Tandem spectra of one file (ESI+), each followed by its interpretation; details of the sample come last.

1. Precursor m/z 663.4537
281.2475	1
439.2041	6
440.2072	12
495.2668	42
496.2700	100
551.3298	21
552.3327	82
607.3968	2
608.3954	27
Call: Likely Tris(2,4-di-tert-butylphenyl)phosphate, CC(C)(C)c1ccc(OP(=O)(Oc2ccc(C(C)(C)C)cc2C(C)(C)C)Oc2ccc(C(C)(C)C)cc2C(C)(C)C)c(C(C)(C)C)c1 (C42H63O4P, [M+H]+). Eluted at 1276 s.

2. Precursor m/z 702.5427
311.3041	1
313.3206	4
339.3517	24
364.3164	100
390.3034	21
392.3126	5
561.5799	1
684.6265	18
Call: Ion formula probably C39H77NO7P+. This scan alone may not settle the call. Much of the strong signal is not assigned to this ion. Eluted at 1307 s.

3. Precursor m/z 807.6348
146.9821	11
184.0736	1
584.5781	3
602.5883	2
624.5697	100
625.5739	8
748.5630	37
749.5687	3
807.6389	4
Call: Tentatively the lipid SM 40:2;O2 (C45H89N2O6P, [M+Na]+). Eluted at 1343 s.
Annotated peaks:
146.9821 C2H5NaO4P+
748.5630 C42H80NNaO6P+ (loss of C3H9N)
807.6389 C45H89N2NaO6P+ precursor

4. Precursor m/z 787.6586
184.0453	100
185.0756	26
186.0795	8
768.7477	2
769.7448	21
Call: Ion formula probably C45H90N2O6P+. The selected precursor is its M+2 isotope peak. Eluted at 1332 s.

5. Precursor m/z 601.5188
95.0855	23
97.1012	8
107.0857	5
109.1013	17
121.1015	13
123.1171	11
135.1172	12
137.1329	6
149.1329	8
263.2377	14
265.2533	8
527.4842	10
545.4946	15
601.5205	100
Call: Ion formula probably C39H69O4+. Eluted at 1349 s.
Annotated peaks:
95.0855 C7H11+
97.1012 C7H13+
107.0857 C8H11+
109.1013 C8H13+
121.1015 C9H13+
123.1171 C9H15+
135.1172 C10H15+
137.1329 C10H17+
149.1329 C11H17+
263.2377 C18H31O+
265.2533 C18H33O+
527.4842 C36H63O2+ (loss of C3H6O2)
545.4946 C36H65O3+ (loss of C3H4O)
601.5205 C39H69O4+ precursor

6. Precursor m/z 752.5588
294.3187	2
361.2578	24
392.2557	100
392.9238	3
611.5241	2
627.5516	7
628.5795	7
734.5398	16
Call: Ion formula probably C43H79NO7P+. Eluted at 1320 s.
Annotated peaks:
392.2557 C19H39NO5P+

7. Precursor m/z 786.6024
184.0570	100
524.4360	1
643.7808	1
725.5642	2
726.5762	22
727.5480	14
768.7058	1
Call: Ion formula probably C44H85NO8P+. Eluted at 1292 s.

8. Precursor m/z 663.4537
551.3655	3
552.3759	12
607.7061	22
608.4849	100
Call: Ion formula C42H64O4P+; adduct and structure open. This scan alone may not settle the call. Eluted at 1276 s.

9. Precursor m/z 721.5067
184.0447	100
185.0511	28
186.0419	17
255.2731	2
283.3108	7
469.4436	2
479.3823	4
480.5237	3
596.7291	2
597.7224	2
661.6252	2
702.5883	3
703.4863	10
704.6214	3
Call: Ion formula probably C38H73O12+. This scan alone may not settle the call. Much of the strong signal is not assigned to this ion. Eluted at 1276 s.

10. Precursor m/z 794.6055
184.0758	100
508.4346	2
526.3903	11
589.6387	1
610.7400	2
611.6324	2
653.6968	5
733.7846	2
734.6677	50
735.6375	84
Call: C46H85NO7P+; most likely C46H84NO7P as [M+H]+. No structure assigned. Eluted at 1295 s.

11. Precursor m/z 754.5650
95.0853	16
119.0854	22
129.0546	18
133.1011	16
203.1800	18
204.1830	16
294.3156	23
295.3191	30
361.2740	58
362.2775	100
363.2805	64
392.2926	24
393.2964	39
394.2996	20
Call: Fragments with one fitting formula: 133.1011 C10H13+, 129.0546 C6H9O3+, 119.0854 C9H11+, 95.0853 C7H11+. Eluted at 1313 s.

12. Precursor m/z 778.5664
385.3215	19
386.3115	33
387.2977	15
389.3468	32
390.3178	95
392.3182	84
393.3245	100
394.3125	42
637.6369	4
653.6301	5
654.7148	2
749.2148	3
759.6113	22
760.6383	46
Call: Ion formula probably C45H79NO7P+. The selected precursor is its M+2 isotope peak. Eluted at 1294 s.

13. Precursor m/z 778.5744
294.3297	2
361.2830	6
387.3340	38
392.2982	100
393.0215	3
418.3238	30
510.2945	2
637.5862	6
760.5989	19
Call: Ion formula probably C45H81NO7P+. This scan alone may not settle the call. Eluted at 1316 s.

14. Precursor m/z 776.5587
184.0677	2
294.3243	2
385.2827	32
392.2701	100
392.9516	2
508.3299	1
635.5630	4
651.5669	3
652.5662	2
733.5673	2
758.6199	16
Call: Ion formula probably C45H79NO7P+. This scan alone may not settle the call. Eluted at 1298 s.

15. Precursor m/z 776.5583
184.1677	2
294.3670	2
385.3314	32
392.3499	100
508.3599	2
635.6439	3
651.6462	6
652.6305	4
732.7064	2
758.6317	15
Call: Ion formula C45H79NO7P+; adduct and structure open. This scan alone may not settle the call. Eluted at 1289 s.

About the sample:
Organism: Homo sapiens
MS platform: LTQ Velos ETD
Material: blood plasma
Method: LC-MS/MS lipidomics positive mode
Clinical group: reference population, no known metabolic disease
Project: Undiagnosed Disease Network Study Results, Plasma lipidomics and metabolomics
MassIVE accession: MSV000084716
